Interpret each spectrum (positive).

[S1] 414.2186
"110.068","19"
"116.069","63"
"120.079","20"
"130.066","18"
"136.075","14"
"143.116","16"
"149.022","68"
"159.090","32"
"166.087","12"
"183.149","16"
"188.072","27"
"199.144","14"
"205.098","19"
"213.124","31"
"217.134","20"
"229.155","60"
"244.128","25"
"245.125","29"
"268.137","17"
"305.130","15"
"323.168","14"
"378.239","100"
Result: Losses from the precursor: HCl to 378.239. Low-mass fragments fit 116.069 C5H10NO2+. Formula: undetermined. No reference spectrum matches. RT 5.6 min.

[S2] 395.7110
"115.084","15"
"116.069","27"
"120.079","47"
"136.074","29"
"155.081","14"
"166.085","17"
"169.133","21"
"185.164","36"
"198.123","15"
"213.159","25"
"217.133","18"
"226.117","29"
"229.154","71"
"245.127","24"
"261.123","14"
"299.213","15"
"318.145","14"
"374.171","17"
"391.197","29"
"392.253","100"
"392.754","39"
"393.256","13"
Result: Low-mass fragments fit 116.069 C5H10NO2+, 115.084 C5H11N2O+. Formula: undetermined. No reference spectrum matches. RT 5.8 min.

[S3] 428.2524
"116.069","35" (C5H10NO2+)
"120.079","19" (C8H10N+)
"147.079","12" (C10H11O+)
"169.134","13" (C9H17N2O+)
"197.129","17"
"199.108","17"
"229.154","23"
"233.165","13" (C14H21N2O+ (loss of C5H13N3O5))
"263.138","100" (C14H19N2O3+ (loss of C5H15N3O3))
"264.142","19"
"296.198","30"
"297.188","59" (C14H25N4O3+ (loss of C5H9NO3))
"297.688","25"
"298.176","61"
"345.711","15"
"360.192","63"
"361.194","21"
"369.250","12"
"395.262","16"
"397.244","67"
"398.246","20"
"428.254","14"
Result: Ion formula probably C19H34N5O6+. The call may need more than this one scan. Estimated probability 0.69. RT 5.9 min.

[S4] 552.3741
"116.069","23" (C5H10NO2+)
"130.065","5" (C9H8N+)
"147.077","5"
"155.081","7" (C7H11N2O2+)
"169.133","6" (C9H17N2O+)
"183.149","31" (C10H19N2O+)
"211.143","46" (C11H19N2O2+)
"212.102","6" (C9H14N3O3+)
"213.087","5"
"215.138","10" (C10H19N2O3+)
"217.134","7"
"227.103","6"
"229.155","100"
"230.113","8"
"230.157","16"
"244.127","7" (C10H18N3O4+)
"324.228","15" (C17H30N3O3+)
"326.208","10" (C16H28N3O4+)
"342.238","8"
"360.193","6"
"365.219","5" (C18H29N4O4+ (loss of C10H21NO2))
"552.374","30" (precursor)
Result: Ion C28H50N5O6+, likely [M+H]+ of C28H49N5O6; structure open. Estimated probability 0.84. RT 6.1 min.
Structure candidates for C28H49N5O6 [M+H]+, most likely first: 0.15 CCC(C)C(N)C(=O)N1CCCC1C(=O)NC(C(=O)N1CCCC1C(=O)NC(C(=O)O)C(C)CC)C(C)CC (in silico); 0.05 CC(C)CC(N)C(=O)N1CCCC1C(=O)NC(CC(C)C)C(=O)N1CCCC1C(=O)NC(CC(C)C)C(=O)O; 0.80 not listed

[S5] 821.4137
"116.068","8"
"155.080","20" (C7H11N2O2+)
"167.082","10" (C13H11+)
"183.150","15"
"185.092","10" (C8H13N2O3+)
"217.132","10" (C13H17N2O+)
"229.153","13" (C11H21N2O3+)
"230.114","15"
"240.171","10"
"252.133","9" (C12H18N3O3+)
"326.209","11"
"337.223","28"
"360.191","11"
"365.220","15"
"429.213","22"
"430.213","8"
"457.208","22"
"458.211","8"
"577.299","13"
"793.423","25" (C40H57N8O9+ (loss of CO))
"794.430","15"
"821.418","100" (precursor)
Result: Ion C41H57N8O10+, likely [M+H]+ of C41H56N8O10; structure open. Estimated probability 0.78. RT 6.6 min.

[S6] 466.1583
"116.069","5" (C5H10NO2+)
"120.079","4" (C8H10N+)
"147.078","3"
"148.082","3"
"229.154","5"
"275.176","3"
"286.113","3"
"308.162","4"
"330.142","100"
"331.146","10"
"444.177","4"
"466.158","49" (precursor)
Result: Ion formula probably C22H25N3NaO7+. Another ion of the same compound would help confirm this. Estimated probability 0.54. RT 6.8 min.

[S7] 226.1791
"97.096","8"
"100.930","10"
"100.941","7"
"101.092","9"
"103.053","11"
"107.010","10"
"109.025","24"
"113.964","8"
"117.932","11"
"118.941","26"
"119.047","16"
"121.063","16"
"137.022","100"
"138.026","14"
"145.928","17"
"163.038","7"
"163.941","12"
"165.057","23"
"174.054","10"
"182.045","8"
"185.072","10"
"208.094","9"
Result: Ion formula probably C13H24NO2+. This scan alone may not settle the call. Much of the strong signal is not assigned to this ion. RT 6.8 min.

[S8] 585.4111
"142.085","3"
"185.165","23" (C10H21N2O+)
"186.168","3"
"213.160","51"
"214.162","8"
"230.114","5"
"274.191","11" (C16H24N3O+)
"312.228","45"
"313.232","8"
"425.312","100"
"426.315","24"
"427.319","3"
Result: [M+H]+ of C32H52N6O4; a weak lead is Rhabdopeptide 7, CNC(C(=O)NC(C(=O)NC(C(=O)N(C)C(C(=O)NCCc1c[nH]c2ccccc12)C(C)C)C(C)C)C(C)C)C(C)C or something close to it. Class: Carboxylic acids and derivatives. Estimated probability 0.50. RT 6.8 min.
Structure candidates for C32H52N6O4 [M+H]+, most likely first: 0.13 Rhabdopeptide 7, CNC(C(=O)NC(C(=O)NC(C(=O)N(C)C(C(=O)NCCc1c[nH]c2ccccc12)C(C)C)C(C)C)C(C)C)C(C)C; 0.87 not listed

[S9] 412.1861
"98.094","5" (C6H12N+)
"105.032","100" (C7H5O+)
"106.035","6"
"119.085","4"
"134.059","3"
"137.022","56" (C7H5O3+)
"138.025","4"
"155.117","3"
"176.107","51" (C11H14NO+)
"177.110","8"
"192.065","16" (C10H10NO3+)
"193.133","66" (C11H17N2O+)
"194.081","4"
"194.135","6"
"219.112","9"
"219.149","25" (C13H19N2O+ (loss of C9H7NO4))
"220.060","10" (C11H10NO4+ (loss of C11H16N2O))
"220.152","4"
"248.176","3"
"276.169","17"
"291.134","5"
"412.187","97" (precursor)
Result: Ion C22H26N3O5+, likely [M+H]+ of C22H25N3O5; structure open. Estimated probability 0.83. RT 6.9 min.
Structure candidates for C22H25N3O5 [M+H]+, most likely first: 0.22 CC1OC(c2cccc(O)c2O)=NC1C(=O)NCCCCNC(=O)c1ccccc1 (in silico); 0.78 not listed

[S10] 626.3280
"116.069","29" (C5H10NO2+)
"119.085","5" (C9H11+)
"147.079","11" (C10H11O+)
"183.149","59" (C10H19N2O+)
"184.150","5"
"188.046","21"
"211.144","72"
"212.150","5"
"215.140","8" (C15H19O+)
"229.156","19" (C16H21O+)
"244.129","11"
"263.140","6" (C19H19O+)
"273.134","100"
"274.138","16"
"301.129","61"
"302.132","14"
"326.206","43"
"327.210","12"
"398.181","39" (C20H24N5O4+)
"399.185","13"
"511.263","7"
"512.272","7"
Result: Ion C31H44N7O7+, likely [M+H]+ of C31H43N7O7; structure open. Estimated probability 0.82. RT 6.9 min.

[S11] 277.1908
"97.062","14" (C6H9O+ (loss of C10H16N2O))
"104.048","27" (C7H6N+ (loss of C9H19NO2))
"105.068","37" (C8H9+ (loss of C8H16N2O2))
"117.056","50"
"118.063","52" (C8H8N+ (loss of C8H17NO2))
"119.084","57" (C9H11+ (loss of C7H14N2O2))
"128.061","31"
"129.068","50" (C10H9+ (loss of C6H16N2O2))
"130.065","74" (C9H8N+ (loss of C7H17NO2))
"131.071","100"
"132.101","29" (C6H14NO2+ (loss of C10H11N))
"139.124","11"
"144.079","27" (C10H10N+ (loss of C6H15NO2))
"145.086","14"
"146.095","69" (C10H12N+ (loss of C6H13NO2))
"147.098","24"
"158.095","14" (C11H12N+ (loss of C5H13NO2))
"201.045","21"
"203.153","12" (C13H19N2+ (loss of C3H6O2))
"231.185","31" (C15H23N2+ (loss of CH2O2))
"249.158","16" (C14H21N2O2+ (loss of C2H4))
"277.191","60" (precursor)
Result: Ion formula probably C16H25N2O2+. Estimated probability 0.69. RT 7.0 min.

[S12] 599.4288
"163.057","5"
"199.180","17" (C11H23N2O+)
"213.159","5" (C11H21N2O2+)
"227.175","34"
"228.178","4"
"274.191","11" (C16H24N3O+)
"326.244","28"
"327.248","6"
"439.327","100"
"440.330","21"
Result: [M+H]+ of C33H54N6O4; a weak lead is Rhabdopeptide 8, CNC(C(=O)NC(CC(C)C)C(=O)NC(C(=O)N(C)C(C(=O)NCCc1c[nH]c2ccccc12)C(C)C)C(C)C)C(C)C or something close to it. Class: Carboxylic acids and derivatives. Estimated probability 0.51. RT 7.3 min.
Structure candidates for C33H54N6O4 [M+H]+, most likely first: 0.21 Rhabdopeptide 8, CNC(C(=O)NC(CC(C)C)C(=O)NC(C(=O)N(C)C(C(=O)NCCc1c[nH]c2ccccc12)C(C)C)C(C)C)C(C)C; 0.05 Rhabdopeptide I, CNC(C(=O)NC(C(=O)N(C)C(C(=O)N(C)C(C(=O)NCCc1c[nH]c2ccccc12)C(C)C)C(C)C)C(C)C)C(C)C; 0.03 CC(C)C(NC(=O)C(C(C)C)N(C)C)C(=O)NC(C(=O)N(C)C(C(=O)NCCc1c[nH]c2ccccc12)C(C)C)C(C)C (in silico); 0.71 not listed

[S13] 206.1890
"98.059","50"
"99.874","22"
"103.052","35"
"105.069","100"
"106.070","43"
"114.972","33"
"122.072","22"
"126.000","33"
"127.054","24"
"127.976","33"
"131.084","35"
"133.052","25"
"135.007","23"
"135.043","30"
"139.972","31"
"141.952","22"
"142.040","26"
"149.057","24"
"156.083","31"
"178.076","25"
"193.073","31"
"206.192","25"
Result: Ion formula probably C14H24N+. This scan alone may not settle the call. Much of the strong signal is not assigned to this ion. RT 7.3 min.

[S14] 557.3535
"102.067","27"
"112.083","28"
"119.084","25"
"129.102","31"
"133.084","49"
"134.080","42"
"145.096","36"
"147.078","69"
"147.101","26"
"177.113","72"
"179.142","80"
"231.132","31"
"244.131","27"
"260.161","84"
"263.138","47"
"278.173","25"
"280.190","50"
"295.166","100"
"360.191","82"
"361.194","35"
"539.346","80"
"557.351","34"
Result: Low-mass fragments fit 134.080 C5H12NO3+. Ranked ion formulas (unconfirmed): C32H49N2O6+ (96% of fragment height). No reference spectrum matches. RT 7.5 min.

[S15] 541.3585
"95.047","8"
"98.057","6"
"129.101","68" (C6H13N2O+)
"133.084","6"
"134.080","12" (C5H12NO3+)
"161.134","6"
"179.143","86" (C12H19O+)
"180.146","10"
"241.164","8" (C11H21N4O2+)
"242.150","6"
"244.166","18"
"245.150","22"
"252.196","9" (C15H26NO2+)
"259.177","23"
"260.180","6"
"262.176","100"
"262.215","6" (C17H28NO+)
"263.180","19"
"280.191","28"
"390.275","7"
"523.351","17"
"541.360","62" (precursor)
Result: [M+H]+ of C27H48N4O7; a weak lead is Luminmycin B, CCCCCCCC=CC=CC(=O)NC(C(=O)NC(CCCCN)C(=O)NC(C)C(O)CC(=O)O)C(C)O or something close to it. Estimated probability 0.50. RT 7.6 min.

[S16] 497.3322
"95.047","9"
"97.099","9" (C7H13+)
"101.105","4"
"119.085","5" (C9H11+)
"129.101","53" (C6H13N2O+)
"130.104","5"
"133.085","4"
"147.112","7" (C6H15N2O2+)
"161.132","4"
"179.142","87" (C12H19O+)
"180.146","12"
"201.123","17" (C9H17N2O3+)
"218.149","100"
"219.152","10"
"252.196","9" (C15H26NO2+)
"262.179","5" (C16H24NO2+)
"262.216","5" (C17H28NO+)
"280.190","29" (C16H26NO3+)
"281.193","7"
"390.277","10" (C20H40NO6+ (loss of C5H5N3))
"479.324","7"
"497.332","42" (precursor)
Result: [M+H]+ of C25H44N4O6; a weak lead is Luminmycin C, CCCCCCCC=CC=CC(=O)NC(C(=O)NC(CCCCN)C(=O)NC(C)C(=O)O)C(C)O or something close to it. Class: Carboxylic acids and derivatives. Estimated probability 0.51. RT 7.7 min.
Structure candidates for C25H44N4O6 [M+H]+, most likely first: 0.41 Luminmycin C, CCCCCCCC=CC=CC(=O)NC(C(=O)NC(CCCCN)C(=O)NC(C)C(=O)O)C(C)O; 0.59 not listed

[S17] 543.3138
"102.066","49" (C3H8N3O+)
"103.073","22" (C5H11O2+)
"109.074","32"
"124.078","45"
"129.101","30" (C6H13N2O+)
"131.088","17"
"133.085","100"
"138.095","16"
"145.096","47"
"146.092","16"
"147.079","17" (C10H11O+)
"147.101","20" (C7H15O3+)
"153.101","27" (C8H13N2O+)
"168.107","15"
"177.113","56"
"193.158","28" (C13H21O+)
"226.153","23"
"230.149","25"
"235.151","13"
"294.205","14"
"295.210","13"
"543.315","95" (precursor)
Result: [M+Na]+ of C27H44N4O6; a weak lead is Glidobactin A, CCCCCCCC=CCCC(=O)N=C(C(=O)NC1CC(O)CCNC(=O)C=CC(C)NC1=O)C(C)O or something close to it. Another ion of the same compound would help confirm this. Estimated probability 0.56. RT 8.2 min.

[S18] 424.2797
"145.096","100" (C6H13N2O2+)
"146.099","6"
"179.143","44" (C12H19O+)
"180.147","5"
"229.156","4" (C16H21O+ (loss of C6H17N3O4))
"252.196","8" (C15H26NO2+ (loss of C7H12N2O3))
"280.191","46"
"281.194","8"
"406.267","7" (C22H36N3O4+ (loss of H2O))
Result: Ion formula probably C22H38N3O5+. Estimated probability 0.51. RT 8.2 min.

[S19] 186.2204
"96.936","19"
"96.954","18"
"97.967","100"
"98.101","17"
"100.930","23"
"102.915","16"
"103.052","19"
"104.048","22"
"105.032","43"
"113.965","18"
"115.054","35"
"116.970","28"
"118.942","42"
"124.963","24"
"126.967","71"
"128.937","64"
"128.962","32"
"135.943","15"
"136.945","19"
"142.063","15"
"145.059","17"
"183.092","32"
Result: Ion formula probably C12H28N+. Much of the strong signal is not assigned to this ion. RT 8.4 min.

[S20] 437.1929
"107.048","10" (C7H7O+)
"116.070","25"
"119.086","25" (C9H11+)
"120.078","12"
"129.068","26"
"130.076","20"
"133.085","14"
"135.024","18"
"135.077","14" (C7H12NaO+)
"147.080","79" (C10H11O+)
"148.084","12"
"149.021","13"
"161.041","13" (C4H10NaO5+)
"163.055","14"
"182.152","18"
"197.128","13"
"227.102","15"
"228.159","100"
"229.159","23" (C16H21O+)
"259.144","14"
"326.174","11"
"437.192","81" (precursor)
Result: Ion formula probably C24H30NaO6+. This scan alone may not settle the call. Estimated probability 0.70. RT 8.5 min.
Structure candidates for C24H30O6 [M+Na]+, most likely first: 0.30 Eplerenone, COC(=O)C1CC2=CC(=O)CCC2(C)C23OC2CC2(C)C(CCC24CCC(=O)O4)C13; 0.70 not listed

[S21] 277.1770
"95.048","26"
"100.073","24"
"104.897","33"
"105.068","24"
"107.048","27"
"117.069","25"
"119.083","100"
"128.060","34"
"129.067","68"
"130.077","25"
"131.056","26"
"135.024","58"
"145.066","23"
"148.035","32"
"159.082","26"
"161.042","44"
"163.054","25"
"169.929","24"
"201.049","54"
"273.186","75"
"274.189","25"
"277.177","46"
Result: Low-mass fragments fit 117.069 C9H9+. Formula: undetermined. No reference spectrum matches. RT 8.7 min.

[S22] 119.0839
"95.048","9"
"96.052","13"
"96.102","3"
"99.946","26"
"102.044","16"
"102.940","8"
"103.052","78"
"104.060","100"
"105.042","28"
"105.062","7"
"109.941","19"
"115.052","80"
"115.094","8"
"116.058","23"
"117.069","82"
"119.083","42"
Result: Ion formula probably C9H11+. RT 8.8 min.

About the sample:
Organism or sample type: Photorhabdus
MS platform: impact
Preparation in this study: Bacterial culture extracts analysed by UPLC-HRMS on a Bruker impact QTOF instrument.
Project: Xenorhabdus Photorhabdus GoetheUni
